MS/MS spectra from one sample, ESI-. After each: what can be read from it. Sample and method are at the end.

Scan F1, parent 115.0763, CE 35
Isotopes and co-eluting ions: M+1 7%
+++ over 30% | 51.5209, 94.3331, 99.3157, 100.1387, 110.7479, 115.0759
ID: Tentative composition C6H11O2-. A better scan would help confirm this. Some main peaks are unassigned, so the spectrum may be mixed. tR 1342 s.

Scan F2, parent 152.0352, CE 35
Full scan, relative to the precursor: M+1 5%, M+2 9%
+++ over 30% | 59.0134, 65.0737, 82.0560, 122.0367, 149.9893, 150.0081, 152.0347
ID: Ion C7H6NO3-, likely [M-H]- of C7H7NO3; structure open. tR 1336 s.

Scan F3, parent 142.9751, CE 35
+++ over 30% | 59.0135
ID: Tentative composition C2H4ClO5-. This ion alone may not settle the call. The spectrum may be mixed. tR 1336 s.

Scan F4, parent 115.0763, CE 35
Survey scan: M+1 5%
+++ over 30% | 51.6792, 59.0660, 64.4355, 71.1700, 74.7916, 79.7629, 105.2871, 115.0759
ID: Tentative composition C6H11O2-. A better scan would help confirm this. Some main peaks are unassigned, so the spectrum may be mixed. tR 1337 s.

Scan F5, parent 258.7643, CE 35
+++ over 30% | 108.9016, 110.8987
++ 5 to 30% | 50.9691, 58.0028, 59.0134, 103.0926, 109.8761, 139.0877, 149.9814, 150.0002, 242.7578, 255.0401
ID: Reads as inorganic or metal-containing ion. tR 1343 s.

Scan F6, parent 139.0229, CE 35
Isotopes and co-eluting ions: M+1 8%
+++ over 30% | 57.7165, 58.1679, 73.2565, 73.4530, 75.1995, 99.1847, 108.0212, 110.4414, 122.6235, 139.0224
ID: Ion formula C6H4NO3-; adduct and structure open. What was isolated is the M+1 isotope of that ion. tR 1334 s.

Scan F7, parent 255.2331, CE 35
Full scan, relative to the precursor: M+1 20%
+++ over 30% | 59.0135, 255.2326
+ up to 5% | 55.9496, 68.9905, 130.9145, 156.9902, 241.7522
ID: Tentative composition C16H31O2-. tR 1335 s.
Fragment ions: m/z 59.0135 C2H3O2- (loss of C14H28) | m/z 255.2326 precursor
Ranked candidates for C16H32O2 [M-H]-: tetradecan-2-yl acetate, CCCCCCCCCCCCC(C)OC(C)=O 0.11 | tetradecan-6-yl acetate, CCCCCCCCC(CCCCC)OC(C)=O 0.09 | Tetradecyl acetate, CCCCCCCCCCCCCCOC(C)=O 0.09 | tetradecan-7-yl acetate, CCCCCCCC(CCCCCC)OC(C)=O 0.08 | not listed 0.63

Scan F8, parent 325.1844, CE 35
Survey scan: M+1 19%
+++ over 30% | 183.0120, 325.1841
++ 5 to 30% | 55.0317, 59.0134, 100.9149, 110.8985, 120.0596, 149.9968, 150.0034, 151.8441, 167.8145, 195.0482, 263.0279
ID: Tentative composition C18H29O3S-. A better scan would help confirm this. tR 1341 s.

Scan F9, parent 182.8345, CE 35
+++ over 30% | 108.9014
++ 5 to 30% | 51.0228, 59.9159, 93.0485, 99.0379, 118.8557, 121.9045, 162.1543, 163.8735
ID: Reads as inorganic or metal-containing ion. A better scan would help confirm this. tR 1336 s.

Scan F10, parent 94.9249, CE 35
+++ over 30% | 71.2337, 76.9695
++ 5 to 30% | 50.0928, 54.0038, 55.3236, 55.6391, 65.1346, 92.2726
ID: Reads as inorganic or metal-containing ion. A better scan would help confirm this. tR 1339 s.

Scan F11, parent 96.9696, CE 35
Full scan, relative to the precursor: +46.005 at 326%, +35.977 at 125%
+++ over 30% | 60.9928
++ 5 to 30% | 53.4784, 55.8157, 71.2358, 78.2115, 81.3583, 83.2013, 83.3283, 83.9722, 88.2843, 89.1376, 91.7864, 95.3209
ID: Tentative composition CH2ClO3-. A better scan would help confirm this. Some main peaks are unassigned, so the spectrum may be mixed. tR 1337 s.

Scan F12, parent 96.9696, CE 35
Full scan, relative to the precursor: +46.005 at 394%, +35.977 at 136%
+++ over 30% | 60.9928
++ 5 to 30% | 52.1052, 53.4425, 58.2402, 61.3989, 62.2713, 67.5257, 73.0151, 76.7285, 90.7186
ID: Tentative composition CH2ClO3-. A better scan would help confirm this. Some main peaks are unassigned, so the spectrum may be mixed. tR 1343 s.

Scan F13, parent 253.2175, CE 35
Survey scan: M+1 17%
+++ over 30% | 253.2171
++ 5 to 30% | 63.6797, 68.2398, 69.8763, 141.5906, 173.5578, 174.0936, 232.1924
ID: Tentative composition C16H29O2-. A better scan would help confirm this. tR 1342 s.

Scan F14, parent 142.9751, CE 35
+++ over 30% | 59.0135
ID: Tentative composition C2H4ClO5-. This ion alone may not settle the call. The spectrum may be mixed. tR 1342 s.

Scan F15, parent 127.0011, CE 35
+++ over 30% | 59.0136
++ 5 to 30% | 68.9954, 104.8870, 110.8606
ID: Tentative composition C3H2F3O2-. Some main peaks are unassigned, so the spectrum may be mixed. tR 1344 s.

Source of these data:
Sample origin: Vibrio cholerae
MS platform: Thermo Fusion Orbitrap
Run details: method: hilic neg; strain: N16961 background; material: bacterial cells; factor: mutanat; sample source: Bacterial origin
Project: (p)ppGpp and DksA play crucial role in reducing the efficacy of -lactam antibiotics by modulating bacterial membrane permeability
